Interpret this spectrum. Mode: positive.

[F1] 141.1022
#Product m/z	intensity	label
118.9676	100
141.1023	85	C7H13N2O+ (precursor)
116.9723	80
59.0612	62	C2H7N2+ loss of C5H6O
73.0291	42
99.0922	40	C5H11N2+ loss of C2H2O
100.1126	37
69.0455	36	C3H5N2+ loss of C4H8O
60.0452	34	C2H6NO+ loss of C5H7N
58.0660	30	C3H8N+ loss of C4H5NO
100.9573	25
101.0714	25	C4H9N2O+ loss of C3H4
83.0861	25	C6H11+ loss of CH2N2O
98.0969	22	C6H12N+ loss of HNCO
72.0815	21	C4H10N+ loss of C3H3NO
70.0659	17	C4H8N+ loss of C3H5NO
98.9618	16
55.0551	16	C4H7+ loss of C3H6N2O
117.9800	15
83.0498	14	C5H7O+ loss of C2H6N2
114.9566	14
74.0972	12	C4H12N+ loss of C3HNO
115.9643	10
100.0761	10	C5H10NO+ loss of C2H3N
82.0658	10	C5H8N+ loss of C2H5NO
59.9311	10
95.0609	9	C5H7N2+ loss of C2H6O
97.0766	9	C5H9N2+ loss of C2H4O
132.9667	8
125.9726	8
117.9757	8
98.0718	8
113.9640	6
119.9755	6
83.0610	6	C4H7N2+ loss of C3H6O
91.8868	6
Call: C7H13N2O+; most likely C7H12N2O as [M+H]+. No structure assigned. tR 493 s.

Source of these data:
Organism: Homo sapiens
Acquired on: Q Exactive
Study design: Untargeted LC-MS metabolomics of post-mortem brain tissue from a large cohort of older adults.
Material: brain tissue
Project: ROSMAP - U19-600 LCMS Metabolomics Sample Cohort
